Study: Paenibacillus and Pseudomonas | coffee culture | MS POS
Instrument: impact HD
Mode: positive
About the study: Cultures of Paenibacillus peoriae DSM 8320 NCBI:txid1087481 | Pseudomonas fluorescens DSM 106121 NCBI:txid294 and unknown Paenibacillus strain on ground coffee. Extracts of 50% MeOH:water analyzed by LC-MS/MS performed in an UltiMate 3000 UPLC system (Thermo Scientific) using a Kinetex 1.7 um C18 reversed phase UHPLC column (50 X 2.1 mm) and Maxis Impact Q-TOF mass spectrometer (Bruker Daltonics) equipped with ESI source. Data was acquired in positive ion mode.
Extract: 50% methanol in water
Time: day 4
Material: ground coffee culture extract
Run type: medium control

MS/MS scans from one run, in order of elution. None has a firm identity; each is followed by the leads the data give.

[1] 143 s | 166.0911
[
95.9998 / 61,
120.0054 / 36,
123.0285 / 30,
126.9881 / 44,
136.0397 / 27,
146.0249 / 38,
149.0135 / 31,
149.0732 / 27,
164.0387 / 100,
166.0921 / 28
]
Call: Probably not a sample metabolite as such: calcium adduct ion, CaC8H16N+. (p = 0.53)

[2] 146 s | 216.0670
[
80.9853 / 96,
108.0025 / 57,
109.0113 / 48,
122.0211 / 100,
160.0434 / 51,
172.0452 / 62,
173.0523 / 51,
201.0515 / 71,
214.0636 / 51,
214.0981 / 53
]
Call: Ion formula probably C12H10NO3+. Some main peaks are unassigned, so the spectrum may be mixed.

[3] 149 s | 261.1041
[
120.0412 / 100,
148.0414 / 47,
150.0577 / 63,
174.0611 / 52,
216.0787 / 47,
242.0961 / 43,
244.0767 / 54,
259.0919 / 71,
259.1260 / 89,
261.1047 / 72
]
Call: Precursor loses NH3 to 244.0767. No confident formula. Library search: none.

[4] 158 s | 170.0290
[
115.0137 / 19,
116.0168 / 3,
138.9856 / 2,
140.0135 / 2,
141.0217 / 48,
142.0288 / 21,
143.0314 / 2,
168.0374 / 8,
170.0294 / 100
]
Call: Probably not a sample metabolite as such: calcium adduct ion, CaC9H8N+. (p = 0.57)

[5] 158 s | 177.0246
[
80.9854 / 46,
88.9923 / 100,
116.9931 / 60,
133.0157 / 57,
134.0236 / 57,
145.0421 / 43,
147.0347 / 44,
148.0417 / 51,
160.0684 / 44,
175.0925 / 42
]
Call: Probably not a sample metabolite as such: calcium adduct ion, CaC5H12NOCl+. (p = 0.59)

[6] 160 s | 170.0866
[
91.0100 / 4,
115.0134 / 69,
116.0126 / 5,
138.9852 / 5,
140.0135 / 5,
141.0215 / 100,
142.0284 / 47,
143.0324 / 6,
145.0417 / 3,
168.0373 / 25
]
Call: Probably not a sample metabolite as such: calcium adduct ion, CaC7H16NO+. (p = 0.65)

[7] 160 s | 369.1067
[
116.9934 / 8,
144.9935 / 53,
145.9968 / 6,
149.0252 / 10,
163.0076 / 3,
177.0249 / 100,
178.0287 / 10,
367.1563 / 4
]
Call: Ranked ion formulas (unconfirmed): C17H16F3N2O4+ 0.17. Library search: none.

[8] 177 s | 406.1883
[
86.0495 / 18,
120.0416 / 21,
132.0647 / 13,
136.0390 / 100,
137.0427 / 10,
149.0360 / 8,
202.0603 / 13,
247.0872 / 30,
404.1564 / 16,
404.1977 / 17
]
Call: Fragments with one fitting formula: 132.0647 C5H10NO3+. No confident formula. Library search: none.

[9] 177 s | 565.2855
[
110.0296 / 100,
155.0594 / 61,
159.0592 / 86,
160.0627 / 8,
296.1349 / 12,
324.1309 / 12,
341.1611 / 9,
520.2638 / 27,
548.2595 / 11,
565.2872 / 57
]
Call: Precursor loses NH3 to 548.2595, CH3NO to 520.2638. No confident formula. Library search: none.

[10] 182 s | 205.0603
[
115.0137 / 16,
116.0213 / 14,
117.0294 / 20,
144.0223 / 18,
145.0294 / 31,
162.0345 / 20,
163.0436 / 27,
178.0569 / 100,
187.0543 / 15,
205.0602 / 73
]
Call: Ion formula probably C10H9N2O3+. The call may need more than this one scan. Some main peaks are unassigned, so the spectrum may be mixed.

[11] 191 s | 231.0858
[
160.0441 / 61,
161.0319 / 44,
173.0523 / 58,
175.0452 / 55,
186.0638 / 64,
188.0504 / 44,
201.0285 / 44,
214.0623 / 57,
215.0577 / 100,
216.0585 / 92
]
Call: Precursor loses CH3NO to 186.0638. No confident formula. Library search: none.

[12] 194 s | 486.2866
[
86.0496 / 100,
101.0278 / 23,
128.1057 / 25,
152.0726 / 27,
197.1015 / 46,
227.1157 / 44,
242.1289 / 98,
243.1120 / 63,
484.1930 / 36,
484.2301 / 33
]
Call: No confident formula. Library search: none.

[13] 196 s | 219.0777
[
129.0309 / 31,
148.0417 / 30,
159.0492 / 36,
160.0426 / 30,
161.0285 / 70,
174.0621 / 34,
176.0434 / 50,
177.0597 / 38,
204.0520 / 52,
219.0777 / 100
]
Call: Ion formula probably C11H11N2O3+. The call may need more than this one scan. Some main peaks are unassigned, so the spectrum may be mixed.

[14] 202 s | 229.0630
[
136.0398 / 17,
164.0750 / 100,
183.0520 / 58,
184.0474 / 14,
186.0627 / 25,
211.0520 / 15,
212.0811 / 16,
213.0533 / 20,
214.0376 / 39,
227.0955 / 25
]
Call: Ion formula probably C12H9N2O3+. This scan alone may not settle the call. Some main peaks are unassigned, so the spectrum may be mixed.

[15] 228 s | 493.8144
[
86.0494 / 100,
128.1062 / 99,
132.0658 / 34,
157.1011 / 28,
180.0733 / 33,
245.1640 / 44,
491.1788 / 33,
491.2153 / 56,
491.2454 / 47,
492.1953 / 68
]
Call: Fragments with one fitting formula: 157.1011 C12H13+, 132.0658 C5H10NO3+. No confident formula. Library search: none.

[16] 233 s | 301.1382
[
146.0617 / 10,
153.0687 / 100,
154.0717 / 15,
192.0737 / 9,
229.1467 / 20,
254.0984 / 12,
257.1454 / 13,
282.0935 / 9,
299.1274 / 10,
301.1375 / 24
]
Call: Ranked ion formulas (unconfirmed): C17H21N2OS+ 0.31. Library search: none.

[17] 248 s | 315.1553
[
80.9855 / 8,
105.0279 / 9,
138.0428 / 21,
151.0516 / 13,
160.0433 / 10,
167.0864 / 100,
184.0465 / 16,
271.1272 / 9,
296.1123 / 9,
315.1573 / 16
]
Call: Ranked ion formulas (unconfirmed): C14H23N2O6+ 0.72. If right, neutral C14H22N2O6, [M+H]+. Under C14H23N2O6+: fragment formulas: 271.1272 C12H19N2O5+, 167.0864 C13H11+. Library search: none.

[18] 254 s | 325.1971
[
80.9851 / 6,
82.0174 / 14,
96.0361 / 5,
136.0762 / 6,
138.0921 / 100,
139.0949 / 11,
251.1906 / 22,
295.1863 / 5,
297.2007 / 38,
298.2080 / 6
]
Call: Precursor loses CO to 297.2007. Fragments with one fitting formula: 138.0921 C8H12NO+, 136.0762 C8H10NO+. No confident formula. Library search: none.

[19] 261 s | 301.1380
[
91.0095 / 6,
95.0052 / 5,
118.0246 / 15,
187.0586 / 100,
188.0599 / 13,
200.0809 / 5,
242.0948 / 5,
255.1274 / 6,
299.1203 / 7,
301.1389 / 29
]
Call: Ranked ion formulas (unconfirmed): C17H21N2OS+ 0.18. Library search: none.

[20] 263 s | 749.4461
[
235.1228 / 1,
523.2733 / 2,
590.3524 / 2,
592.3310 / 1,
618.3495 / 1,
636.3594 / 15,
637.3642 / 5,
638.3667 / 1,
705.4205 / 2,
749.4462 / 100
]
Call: No confident formula. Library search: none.

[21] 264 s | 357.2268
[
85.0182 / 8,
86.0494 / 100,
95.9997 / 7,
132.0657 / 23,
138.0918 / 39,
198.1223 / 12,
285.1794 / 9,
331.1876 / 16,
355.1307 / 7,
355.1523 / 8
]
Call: Fragments with one fitting formula: 138.0918 C8H12NO+, 132.0657 C5H10NO3+. No confident formula. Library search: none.

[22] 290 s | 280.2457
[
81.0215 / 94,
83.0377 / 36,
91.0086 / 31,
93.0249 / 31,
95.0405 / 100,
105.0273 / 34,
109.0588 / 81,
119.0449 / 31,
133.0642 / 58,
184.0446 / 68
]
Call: No confident formula. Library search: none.

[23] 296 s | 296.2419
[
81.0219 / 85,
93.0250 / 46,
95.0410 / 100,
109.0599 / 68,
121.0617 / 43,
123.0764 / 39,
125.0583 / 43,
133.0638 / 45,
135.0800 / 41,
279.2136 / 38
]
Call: Precursor loses NH3 to 279.2136. No confident formula. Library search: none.

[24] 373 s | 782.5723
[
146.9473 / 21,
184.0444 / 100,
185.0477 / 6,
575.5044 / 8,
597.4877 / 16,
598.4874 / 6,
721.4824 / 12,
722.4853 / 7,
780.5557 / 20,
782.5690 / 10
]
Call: Ion formula probably C44H81NO8P+. Another ion of the same compound would help confirm this.

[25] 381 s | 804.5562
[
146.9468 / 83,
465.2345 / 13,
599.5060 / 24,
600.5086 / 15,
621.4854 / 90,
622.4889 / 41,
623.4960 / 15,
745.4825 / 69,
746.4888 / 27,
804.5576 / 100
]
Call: Ion formula probably C44H80NNaO8P+. (p = 0.82).
Annotated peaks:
  146.9468 = C3O5P+
  745.4825 = C41H71NaO8P+
  804.5576 = C44H80NNaO8P+ precursor

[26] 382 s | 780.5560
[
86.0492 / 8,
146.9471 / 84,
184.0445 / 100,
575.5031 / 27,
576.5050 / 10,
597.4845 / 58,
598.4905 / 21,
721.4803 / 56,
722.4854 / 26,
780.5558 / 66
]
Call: Ion formula probably C42H80NNaO8P+. (p = 0.59).
Annotated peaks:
  146.9471 = C3O5P+
  721.4803 = C39H71NaO8P+
  780.5558 = C42H80NNaO8P+ precursor

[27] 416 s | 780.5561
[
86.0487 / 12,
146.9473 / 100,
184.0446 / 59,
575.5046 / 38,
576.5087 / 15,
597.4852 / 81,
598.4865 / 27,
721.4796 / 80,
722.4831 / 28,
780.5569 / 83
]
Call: Ion formula probably C42H80NNaO8P+. Likely class: Glycerophospholipids. (p = 0.59).
Annotated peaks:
  146.9473 = C3O5P+
  721.4796 = C39H71NaO8P+
  780.5569 = C42H80NNaO8P+ precursor

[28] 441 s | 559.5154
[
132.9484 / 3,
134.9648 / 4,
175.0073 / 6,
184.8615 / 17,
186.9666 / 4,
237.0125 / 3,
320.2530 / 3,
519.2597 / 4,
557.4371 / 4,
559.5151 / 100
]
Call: Reads as inorganic or metal-containing ion. This scan alone may not settle the call. (p = 0.71)

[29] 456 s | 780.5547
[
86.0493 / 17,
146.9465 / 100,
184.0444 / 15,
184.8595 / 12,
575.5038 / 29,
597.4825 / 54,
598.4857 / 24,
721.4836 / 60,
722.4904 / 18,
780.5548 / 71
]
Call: Ion formula probably C42H80NNaO8P+. Likely class: Glycerophospholipids. (p = 0.59).
Annotated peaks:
  146.9465 = CHNaO5P+
  722.4904 = C39H72NaO8P+•
  780.5548 = C42H80NNaO8P+ precursor

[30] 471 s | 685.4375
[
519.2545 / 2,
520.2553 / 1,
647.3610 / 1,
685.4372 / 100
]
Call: Ion formula probably C42H63NaO4P+. Another ion of the same compound would help confirm this.
